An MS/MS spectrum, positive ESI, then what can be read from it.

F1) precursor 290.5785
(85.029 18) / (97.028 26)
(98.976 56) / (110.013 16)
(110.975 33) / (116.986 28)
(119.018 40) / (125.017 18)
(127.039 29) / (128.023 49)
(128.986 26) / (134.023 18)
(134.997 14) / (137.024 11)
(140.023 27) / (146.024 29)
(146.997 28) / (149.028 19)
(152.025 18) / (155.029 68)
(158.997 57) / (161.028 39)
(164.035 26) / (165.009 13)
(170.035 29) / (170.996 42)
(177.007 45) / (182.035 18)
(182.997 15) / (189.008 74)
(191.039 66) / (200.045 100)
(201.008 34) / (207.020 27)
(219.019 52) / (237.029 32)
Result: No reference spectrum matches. Formula: undetermined. Fragments with one fitting formula: 85.029 C4H5O2+. Retention 0.3 min.

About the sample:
Sample origin: Homo sapiens
Mass spectrometer: impact
Method: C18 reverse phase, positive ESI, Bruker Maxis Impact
Material: feces
Extract: methanol-water (1:1)
Clinical group: type 1 diabetes
Data set: SEED Grants - - Fecal
